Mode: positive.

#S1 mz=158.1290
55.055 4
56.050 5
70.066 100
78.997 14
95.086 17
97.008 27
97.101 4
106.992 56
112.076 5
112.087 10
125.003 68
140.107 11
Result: Tentative composition C7H16N3O+. Much of the strong signal is not assigned to this ion. Elutes at 106 s.

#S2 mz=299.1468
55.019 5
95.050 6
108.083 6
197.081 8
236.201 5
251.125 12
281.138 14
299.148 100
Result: C13H24NaO6+; most likely C13H24O6 as [M+Na]+. No structure assigned. (p = 0.78). Elutes at 102 s.
Assigned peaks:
- m/z 299.148 C13H24NaO6+ (precursor)
- m/z 251.125 C12H20NaO4+
- m/z 197.081 C10H13O4+
- m/z 95.050 C6H7O+
- m/z 55.019 C3H3O+

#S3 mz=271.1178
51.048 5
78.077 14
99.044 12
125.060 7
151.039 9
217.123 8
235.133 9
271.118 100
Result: Tentative composition C13H19O6+. The call may need more than this one scan. Elutes at 101 s.

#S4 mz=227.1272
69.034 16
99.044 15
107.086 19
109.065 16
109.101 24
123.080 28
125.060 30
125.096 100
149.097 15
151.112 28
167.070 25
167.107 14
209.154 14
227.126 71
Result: Mass differences fit C2H4O2 to 167.107. Small ions: 167.107 C10H15O2+, 151.112 C10H15O+, 149.097 C10H13O+, 125.096 C8H13O+, 125.060 C7H9O2+, 123.080 C8H11O+, 109.101 C8H13+, 109.065 C7H9O+, 107.086 C8H11+, 99.044 C5H7O2+, 69.034 C4H5O+. Elutes at 97 s.

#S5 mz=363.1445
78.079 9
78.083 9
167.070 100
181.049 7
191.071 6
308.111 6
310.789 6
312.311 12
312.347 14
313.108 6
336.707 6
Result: C19H23O7+; most likely C19H22O7 as [M+H]+. No structure assigned. (p = 0.71). Elutes at 97 s.
Assigned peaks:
- m/z 313.108 C18H17O5+
- m/z 191.071 C11H11O3+
- m/z 181.049 C9H9O4+
- m/z 167.070 C9H11O3+

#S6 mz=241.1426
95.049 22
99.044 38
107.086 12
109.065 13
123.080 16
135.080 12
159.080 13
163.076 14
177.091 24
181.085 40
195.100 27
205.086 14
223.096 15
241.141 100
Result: Mass differences fit C2H6O to 195.100. Small ions: 135.080 C9H11O+, 123.080 C8H11O+, 109.065 C7H9O+, 107.086 C8H11+, 99.044 C5H7O2+, 95.049 C6H7O+. Elutes at 104 s.

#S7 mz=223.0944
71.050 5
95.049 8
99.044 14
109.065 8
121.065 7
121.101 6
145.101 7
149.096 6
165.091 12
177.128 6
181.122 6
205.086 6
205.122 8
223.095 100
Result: C10H16NaO4+; most likely C10H16O4 as [M+Na]+. No structure assigned. This scan alone may not settle the call. (p = 0.77). Elutes at 107 s.
Assigned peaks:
- m/z 223.095 C10H16NaO4+ (precursor)
- m/z 165.091 C10H13O2+
- m/z 149.096 C10H13O+
- m/z 121.101 C9H13+
- m/z 121.065 C8H9O+
- m/z 109.065 C7H9O+
- m/z 99.044 C5H7O2+
- m/z 95.049 C6H7O+
- m/z 71.050 C4H7O+

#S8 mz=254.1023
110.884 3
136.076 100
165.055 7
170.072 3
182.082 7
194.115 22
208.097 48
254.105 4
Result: C12H16NO5+; most likely C12H15NO5 as [M+H]+. No structure assigned. Class: Carboxylic acids and derivatives. (p = 0.98). Elutes at 100 s.
Assigned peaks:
- m/z 254.105 C12H16NO5+ (precursor)
- m/z 208.097 C11H14NO3+
- m/z 182.082 C9H12NO3+
- m/z 165.055 C9H9O3+
- m/z 136.076 C8H10NO+
Chance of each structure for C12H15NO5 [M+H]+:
- 0.13 N-Lactoyl-tyrosine (N-Lac-Tyr), CC(O)C(=O)NC(Cc1ccc(O)cc1)C(=O)O
- 0.87 none of these

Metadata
Source: Homo sapiens
Acquired on: Q Exactive
Study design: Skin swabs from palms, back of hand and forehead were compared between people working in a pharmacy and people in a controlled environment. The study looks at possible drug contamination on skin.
Material: skin swab
Study: Pharm vs Control Skin study
